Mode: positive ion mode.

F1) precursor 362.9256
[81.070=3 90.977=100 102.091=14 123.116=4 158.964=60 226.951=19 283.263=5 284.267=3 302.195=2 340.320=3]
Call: Reads as salt cluster ion (C2H9O10SNa6+). Retention time: 343 s.

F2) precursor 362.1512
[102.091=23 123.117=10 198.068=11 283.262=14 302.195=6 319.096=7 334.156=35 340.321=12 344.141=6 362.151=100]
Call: Likely formula C20H24ClNO3 ([M+H]+, ion C20H25ClNO3+). This scan alone may not settle the call. Retention time: 337 s.
Candidates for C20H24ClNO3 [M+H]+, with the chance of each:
CCc1cc(N2C(=O)C(=O)C(C(C)=O)C2C2CCCCC2)ccc1Cl 0.11
other 0.89
Peaks:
m/z 102.091 C5H12NO+
m/z 123.117 C9H15+
m/z 198.068 C10H13ClNO+ loss of C10H12O2
m/z 319.096 C17H18ClNO3+•
m/z 334.156 C19H25ClNO2+ loss of CO
m/z 344.141 C20H23ClNO2+ loss of H2O
m/z 362.151 C20H25ClNO3+ precursor

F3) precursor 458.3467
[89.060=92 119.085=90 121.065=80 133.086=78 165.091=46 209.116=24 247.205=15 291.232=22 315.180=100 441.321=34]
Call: [M+NH4]+ of C25H44O6; a weak lead is CCCCCCCCCc1ccc(OCCOCCOCCOCCOCCO)cc1 or something close to it. Class: Benzene and substituted derivatives. Retention time: 339 s.
Candidates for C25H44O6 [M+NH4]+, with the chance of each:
CCCCCCC(C)(C)c1ccc(OCCOCCOCCOCCOCCO)cc1 0.28
CCCCCCCCCc1ccc(OCCOCCOCCOCCOCCO)cc1 0.14
other 0.58
Peaks:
m/z 119.085 C9H11+
m/z 121.065 C8H9O+
m/z 165.091 C10H13O2+
m/z 209.116 C12H17O3+
m/z 247.205 C17H27O+
m/z 315.180 C16H27O6+ loss of C9H21N
m/z 441.321 C25H45O6+ loss of NH3

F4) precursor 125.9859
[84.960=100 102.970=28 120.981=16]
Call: Reads as calcium adduct ion (CaC3H4NO2+). Retention time: 312 s.

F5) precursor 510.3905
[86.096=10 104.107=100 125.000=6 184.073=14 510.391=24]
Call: Probably LPC O-18:0, C26H56NO6P, as [M+H]+. Retention time: 343 s.
Peaks:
m/z 86.096 C5H12N+
m/z 104.107 C5H14NO+
m/z 125.000 C2H6O4P+
m/z 184.073 C5H15NO4P+
m/z 510.391 C26H57NO6P+ precursor

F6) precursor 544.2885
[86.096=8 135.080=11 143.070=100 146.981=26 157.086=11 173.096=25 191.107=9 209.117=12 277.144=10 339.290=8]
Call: Likely formula C30H38O8 ([M+NH4]+, ion C30H42NO8+). Class: Benzene and substituted derivatives. Retention time: 305 s.
Peaks:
m/z 135.080 C9H11O+
m/z 143.070 C7H11O3+
m/z 157.086 C8H13O3+
m/z 173.096 C12H13O+
m/z 191.107 C12H15O2+
m/z 209.117 C12H17O3+
m/z 277.144 C16H21O4+

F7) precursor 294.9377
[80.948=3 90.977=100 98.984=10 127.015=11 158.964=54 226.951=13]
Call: Reads as inorganic or metal-containing ion. Retention time: 340 s.

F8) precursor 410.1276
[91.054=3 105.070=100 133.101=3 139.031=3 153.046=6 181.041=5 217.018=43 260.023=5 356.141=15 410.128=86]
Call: Likely formula C21H25Cl2NO3 ([M+H]+, ion C21H26Cl2NO3+). Retention time: 339 s.
Peaks:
m/z 105.070 C8H9+
m/z 153.046 C9H10Cl+
m/z 181.041 C10H10ClO+
m/z 217.018 C10H11Cl2O+ loss of C11H15NO2
m/z 260.023 C11H12Cl2NO2+ loss of C10H14O
m/z 356.141 C21H23ClNO2+ loss of H3ClO
m/z 410.128 C21H26Cl2NO3+ precursor

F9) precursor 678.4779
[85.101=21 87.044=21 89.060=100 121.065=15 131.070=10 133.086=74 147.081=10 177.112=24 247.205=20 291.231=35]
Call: [M+NH4]+ of C35H64O11; a weak lead is CCCCCCCCCc1ccc(OCCOCCOCCOCCOCCOCCOCCOCCOCCOCCO)cc1 or something close to it. Class: Phenol ethers. Retention time: 333 s.
Candidates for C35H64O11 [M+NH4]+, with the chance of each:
CCCCCCCCCc1ccc(OCCOCCOCCOCCOCCOCCOCCOCCOCCOCCO)cc1 0.18
CCCCCCC(C)(C)c1ccc(OCCOCCOCCOCCOCCOCCOCCOCCOCCOCCO)cc1 0.14
CC(C)CC(C)CC(C)c1ccc(OCCOCCOCCOCCOCCOCCOCCOCCOCCOCCO)cc1 0.06
other 0.62
Peaks:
m/z 85.101 C6H13+
m/z 87.044 C4H7O2+
m/z 89.060 C4H9O2+
m/z 121.065 C8H9O+
m/z 131.070 C6H11O3+
m/z 133.086 C6H13O3+
m/z 147.081 C10H11O+
m/z 177.112 C8H17O4+
m/z 247.205 C17H27O+
m/z 291.231 C19H31O2+

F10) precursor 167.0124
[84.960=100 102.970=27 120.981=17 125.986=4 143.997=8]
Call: Reads as inorganic or metal-containing ion. Retention time: 342 s.

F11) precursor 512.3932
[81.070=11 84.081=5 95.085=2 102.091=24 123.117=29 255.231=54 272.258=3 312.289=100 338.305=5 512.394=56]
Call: Likely formula C29H53NO6 ([M+H]+, ion C29H54NO6+). Retention time: 319 s.
Candidates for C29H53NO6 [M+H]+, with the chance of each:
CCCCCCCCCCCCCC(=O)OCCN1C(C)(C)CC(OC(=O)CCC(=O)O)CC1(C)C (in silico) 0.17
other 0.83
Peaks:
m/z 81.070 C6H9+
m/z 84.081 C5H10N+
m/z 102.091 C5H12NO+
m/z 123.117 C9H15+
m/z 255.231 C16H31O2+
m/z 312.289 C19H38NO2+
m/z 338.305 C21H40NO2+ loss of C8H14O4
m/z 512.394 C29H54NO6+ precursor

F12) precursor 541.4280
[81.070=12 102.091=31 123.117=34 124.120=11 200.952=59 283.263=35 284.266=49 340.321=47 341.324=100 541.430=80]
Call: The ion is C31H58NO6+. What was isolated is the M+1 isotope of that ion. Retention time: 351 s.

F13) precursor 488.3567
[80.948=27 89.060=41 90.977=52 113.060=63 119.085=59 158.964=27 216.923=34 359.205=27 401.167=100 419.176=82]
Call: The ion is C26H50NO7+. Much of the strong signal is not assigned to this ion. Retention time: 316 s.

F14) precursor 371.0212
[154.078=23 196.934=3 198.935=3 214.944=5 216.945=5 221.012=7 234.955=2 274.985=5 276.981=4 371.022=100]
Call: Reads as inorganic or metal-containing ion. Retention time: 339 s.

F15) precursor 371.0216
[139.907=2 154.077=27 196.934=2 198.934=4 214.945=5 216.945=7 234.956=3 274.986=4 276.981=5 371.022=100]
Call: Reads as inorganic or metal-containing ion. Retention time: 313 s.

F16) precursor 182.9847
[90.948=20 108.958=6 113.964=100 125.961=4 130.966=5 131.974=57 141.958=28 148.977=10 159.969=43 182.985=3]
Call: Reads as inorganic or metal-containing ion. Retention time: 337 s.

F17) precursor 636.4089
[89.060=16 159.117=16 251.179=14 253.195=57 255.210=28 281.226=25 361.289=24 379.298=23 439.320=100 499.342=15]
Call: Ion formula probably C35H58NO9+. Retention time: 325 s.
Peaks:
m/z 159.117 C12H15+
m/z 251.179 C19H23+
m/z 253.195 C19H25+
m/z 255.210 C19H27+
m/z 281.226 C21H29+
m/z 379.298 C27H39O+
m/z 439.320 C29H43O3+ loss of C6H15NO6
m/z 499.342 C31H47O5+ loss of C4H11NO4

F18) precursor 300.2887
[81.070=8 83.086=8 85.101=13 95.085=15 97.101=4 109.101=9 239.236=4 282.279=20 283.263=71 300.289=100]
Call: [M+H]+ of C18H37NO2; probably Palmitoylethanolamide, CCCCCCCCCCCCCCCC(=O)NCCO or a near isomer. Class: Organonitrogen compounds. Retention time: 354 s.
Candidates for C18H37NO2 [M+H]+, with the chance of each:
Palmitoylethanolamide, CCCCCCCCCCCCCCCC(=O)NCCO 0.76
2-aminoethyl hexadecanoate, CCCCCCCCCCCCCCCC(=O)OCCN 0.04
other 0.20
Peaks:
m/z 81.070 C6H9+
m/z 83.086 C6H11+
m/z 85.101 C6H13+
m/z 95.085 C7H11+
m/z 97.101 C7H13+
m/z 109.101 C8H13+ loss of C10H25NO2
m/z 239.236 C16H31O+ loss of C2H7NO
m/z 282.279 C18H36NO+ loss of H2O
m/z 283.263 C18H35O2+ loss of NH3
m/z 300.289 C18H38NO2+ precursor

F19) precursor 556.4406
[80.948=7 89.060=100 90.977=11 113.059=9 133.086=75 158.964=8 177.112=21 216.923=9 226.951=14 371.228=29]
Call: [M+NH4]+ of C28H58O9; probably Octaethylene glycol monododecyl ether, CCCCCCCCCCCCOCCOCCOCCOCCOCCOCCOCCOCCO or a near isomer. Class: Organooxygen compounds. Retention time: 340 s.
Candidates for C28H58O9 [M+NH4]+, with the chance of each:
Octaethylene glycol monododecyl ether, CCCCCCCCCCCCOCCOCCOCCOCCOCCOCCOCCOCCO 0.73
other 0.27
Peaks:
m/z 89.060 C4H9O2+
m/z 113.059 C6H9O2+
m/z 133.086 C6H13O3+
m/z 177.112 C8H17O4+
m/z 371.228 C16H35O9+ loss of C12H27N

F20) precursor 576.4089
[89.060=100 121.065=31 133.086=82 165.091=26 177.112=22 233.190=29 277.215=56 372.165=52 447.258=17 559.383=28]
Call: [M+NH4]+ of C30H54O9; best candidate, uncertain: Anapoe-X-114, CC(C)(C)CC(C)(C)c1ccc(OCCOCCOCCOCCOCCOCCOCCOCCO)cc1. Retention time: 315 s.
Candidates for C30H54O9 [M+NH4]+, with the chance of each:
Anapoe-X-114, CC(C)(C)CC(C)(C)c1ccc(OCCOCCOCCOCCOCCOCCOCCOCCO)cc1 0.51
CCCCCCCCc1ccc(OCCOCCOCCOCCOCCOCCOCCOCCO)cc1 0.11
other 0.38
Peaks:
m/z 89.060 C4H9O2+
m/z 121.065 C8H9O+
m/z 133.086 C6H13O3+
m/z 165.091 C10H13O2+
m/z 177.112 C8H17O4+
m/z 233.190 C16H25O+
m/z 277.215 C18H29O2+
m/z 447.258 C22H39O9+ loss of C8H19N
m/z 559.383 C30H55O9+ loss of NH3

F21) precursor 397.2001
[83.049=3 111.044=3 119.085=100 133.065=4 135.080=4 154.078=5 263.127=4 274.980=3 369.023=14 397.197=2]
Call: Likely formula C24H28O5 ([M+H]+, ion C24H29O5+). Retention time: 333 s.
Peaks:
m/z 119.085 C9H11+
m/z 397.197 C24H29O5+ precursor

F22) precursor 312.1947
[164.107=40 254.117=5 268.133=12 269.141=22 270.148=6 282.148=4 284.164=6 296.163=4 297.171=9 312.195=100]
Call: [M+H]+ of C20H25NO2; a weak lead is CC1=CC(=O)C(C(C)C)=CC1=Nc1cc(C(C)C)c(O)cc1C or something close to it. Retention time: 327 s.
Candidates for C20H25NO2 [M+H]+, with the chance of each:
CC1=CC(=O)C(C(C)C)=CC1=Nc1cc(C(C)C)c(O)cc1C 0.41
other 0.59
Peaks:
m/z 164.107 C10H14NO+ loss of C10H12O
m/z 254.117 C16H16NO2+ loss of C4H10
m/z 268.133 C17H18NO2+ loss of C3H8
m/z 269.141 C17H19NO2+•
m/z 270.148 C17H20NO2+ loss of C3H6
m/z 282.148 C18H20NO2+ loss of C2H6
m/z 284.164 C18H22NO2+ loss of C2H4
m/z 296.163 C19H22NO2+ loss of CH4
m/z 297.171 C19H23NO2+•
m/z 312.195 C20H26NO2+ precursor

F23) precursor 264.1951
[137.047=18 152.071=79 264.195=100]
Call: Likely formula C16H25NO2 ([M+H]+, ion C16H26NO2+). Retention time: 350 s.
Candidates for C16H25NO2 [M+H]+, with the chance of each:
2-ethylhexyl 4-(methylamino)benzoate, CCCCC(CC)COC(=O)c1ccc(NC)cc1 0.14
other 0.86
Peaks:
m/z 137.047 C7H7NO2+•
m/z 152.071 C8H10NO2+ loss of C8H16
m/z 264.195 C16H26NO2+ precursor

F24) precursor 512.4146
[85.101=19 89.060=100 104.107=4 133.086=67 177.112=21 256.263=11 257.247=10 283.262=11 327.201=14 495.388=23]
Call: [M+NH4]+ of C26H54O8; a weak lead is Dodecylheptaglycol, CCCCCCCCCCCCOCCOCCOCCOCCOCCOCCOCCO or something close to it. Class: Organooxygen compounds. Retention time: 346 s.
Candidates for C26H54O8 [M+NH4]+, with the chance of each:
Dodecylheptaglycol, CCCCCCCCCCCCOCCOCCOCCOCCOCCOCCOCCO 0.69
other 0.31
Peaks:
m/z 85.101 C6H13+
m/z 89.060 C4H9O2+
m/z 133.086 C6H13O3+
m/z 177.112 C8H17O4+
m/z 256.263 C16H34NO+
m/z 257.247 C16H33O2+
m/z 327.201 C14H31O8+ loss of C12H27N
m/z 495.388 C26H55O8+ loss of NH3

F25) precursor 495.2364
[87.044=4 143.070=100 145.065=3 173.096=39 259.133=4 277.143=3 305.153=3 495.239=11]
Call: [M+H-H2O]+ of C29H36O8; best candidate, uncertain: C=C(C)C(=O)OCC(O)COc1ccc(C(C)(C)c2ccc(OCC(O)COC(=O)C(=C)C)cc2)cc1. Class: Benzene and substituted derivatives. Retention time: 305 s.
Candidates, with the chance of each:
C=C(C)C(=O)OCC(O)COc1ccc(C(C)(C)c2ccc(OCC(O)COC(=O)C(=C)C)cc2)cc1 as [M+H-H2O]+ 0.64
C=C(C)C(=O)OCC(O)COc1ccccc1C(CC)c1ccccc1OCC(O)COC(=O)C(=C)C as [M+H-H2O]+ 0.05
C=C(C)C(=O)OCC(O)COc1ccc(C(C)(C)c2ccccc2OCC(O)COC(=O)C(=C)C)cc1 as [M+H-H2O]+ 0.04
C=C(C)C(=O)OCC=COc1ccc(C(C)(C)c2ccc(OCC(O)COC(=O)C(=C)C)cc2)cc1 as [M+H]+ (in silico) 0.03
C=C(C)C(=O)OCC(O)COc1ccc(C(CC)c2ccc(OCC(O)COC(=O)C(=C)C)cc2)cc1 as [M+H-H2O]+ 0.03
other 0.21
Peaks:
m/z 143.070 C7H11O3+
m/z 173.096 C12H13O+
m/z 259.133 C16H19O3+
m/z 495.239 C29H35O7+ precursor

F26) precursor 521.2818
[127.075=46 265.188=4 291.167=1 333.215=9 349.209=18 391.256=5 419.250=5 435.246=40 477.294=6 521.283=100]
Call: [M+Na]+ of C25H42N2O8; a weak lead is C=C(C)C(=O)OCC(C)OC(=O)NCC(C)(C)CC(C)CCNC(=O)OCC(C)OC(=O)C(=C)C or something close to it. Retention time: 311 s.
Peaks:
m/z 127.075 C7H11O2+
m/z 265.188 C13H26N2NaO2+
m/z 419.250 C21H36N2NaO5+ loss of C4H6O3
m/z 477.294 C24H42N2NaO6+ loss of CO2
m/z 521.283 C25H42N2NaO8+ precursor

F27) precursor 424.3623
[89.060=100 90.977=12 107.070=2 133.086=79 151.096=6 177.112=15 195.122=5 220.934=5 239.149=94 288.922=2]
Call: [M+NH4]+ of C22H46O6; probably Laureth-5, CCCCCCCCCCCCOCCOCCOCCOCCOCCO or a near isomer. Class: Organooxygen compounds. Retention time: 343 s.
Candidates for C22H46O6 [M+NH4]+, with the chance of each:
Laureth-5, CCCCCCCCCCCCOCCOCCOCCOCCOCCO 0.49
CCCCCCCCCCC(C)OCCOCCOCCOCCOCCO 0.17
CCCCCCCCCC(CC)OCCOCCOCCOCCOCCO 0.09
CCCCCCCC(CCCC)OCCOCCOCCOCCOCCO 0.04
other 0.21
Peaks:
m/z 151.096 C6H15O4+
m/z 195.122 C8H19O5+
m/z 239.149 C10H23O6+ loss of C12H27N

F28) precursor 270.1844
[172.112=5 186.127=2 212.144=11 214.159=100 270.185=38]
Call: Likely formula C18H23NO ([M+H]+, ion C18H24NO+). Class: Indoles and derivatives. Retention time: 336 s.
Peaks:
m/z 172.112 C12H14N+ loss of C6H10O
m/z 212.144 C15H18N+ loss of C3H6O
m/z 214.159 C15H20N+ loss of C3H4O
m/z 270.185 C18H24NO+ precursor

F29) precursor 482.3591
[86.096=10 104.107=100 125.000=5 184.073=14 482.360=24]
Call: Probably LPC O-16:0, C24H52NO6P, as [M+H]+. Retention time: 310 s.
Peaks:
m/z 86.096 C5H12N+
m/z 104.107 C5H14NO+
m/z 125.000 C2H6O4P+
m/z 184.073 C5H15NO4P+
m/z 482.360 C24H53NO6P+ precursor

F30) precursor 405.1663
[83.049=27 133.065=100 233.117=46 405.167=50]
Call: Ion formula probably C23H26NaO5+. This scan alone may not settle the call. Retention time: 335 s.
Candidates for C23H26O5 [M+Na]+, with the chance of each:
COc1ccc(C2CC(=O)c3c(OC)cc(OC)c(CC=C(C)C)c3O2)cc1 0.13
other 0.87
Peaks:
m/z 83.049 C5H7O+
m/z 133.065 C9H9O+
m/z 233.117 C14H17O3+ loss of C9H9NaO2
m/z 405.167 C23H26NaO5+ precursor

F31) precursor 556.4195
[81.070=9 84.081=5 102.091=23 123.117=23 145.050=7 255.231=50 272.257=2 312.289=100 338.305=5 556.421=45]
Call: Likely formula C31H57NO7 ([M+H]+, ion C31H58NO7+). Retention time: 318 s.
Candidates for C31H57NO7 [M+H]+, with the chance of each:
CCCCCCCCCCCCCC(=O)OCCN1C(C)(C)CC(OC(=O)CCC(=O)OCCO)CC1(C)C (in silico) 0.18
other 0.82
Peaks:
m/z 81.070 C6H9+
m/z 84.081 C5H10N+
m/z 102.091 C5H12NO+
m/z 123.117 C9H15+
m/z 145.050 C6H9O4+
m/z 255.231 C16H31O2+
m/z 312.289 C19H38NO2+
m/z 338.305 C21H40NO2+
m/z 556.421 C31H58NO7+ precursor

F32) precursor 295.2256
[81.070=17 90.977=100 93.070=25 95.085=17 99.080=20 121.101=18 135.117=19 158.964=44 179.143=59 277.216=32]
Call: Likely formula C18H30O3 ([M+H]+, ion C18H31O3+). Retention time: 316 s.
Peaks:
m/z 81.070 C6H9+
m/z 93.070 C7H9+
m/z 95.085 C7H11+
m/z 99.080 C6H11O+ loss of C12H20O2
m/z 121.101 C9H13+ loss of C9H18O3
m/z 135.117 C10H15+ loss of C8H16O3
m/z 179.143 C12H19O+ loss of C6H12O2
m/z 277.216 C18H29O2+ loss of H2O

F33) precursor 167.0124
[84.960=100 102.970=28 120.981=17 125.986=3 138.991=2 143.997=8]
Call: Reads as inorganic or metal-containing ion. Retention time: 321 s.

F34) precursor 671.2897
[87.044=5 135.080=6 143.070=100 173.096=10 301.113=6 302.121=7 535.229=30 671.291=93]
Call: Small ions: 87.044 C4H7O2+. Ranked ion formulas (unconfirmed): C32H47O15+ (score 0.38, explains 97%). Retention time: 304 s.

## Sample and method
Species: Homo sapiens
Mass spectrometer: Q Exactive
Material: tooth powder
Extract: methanol-water (1:1)
Clinical group: no disease reported
Method: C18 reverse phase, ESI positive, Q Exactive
Title: phase2 1000 teeth
Tags: Teeth, Stains
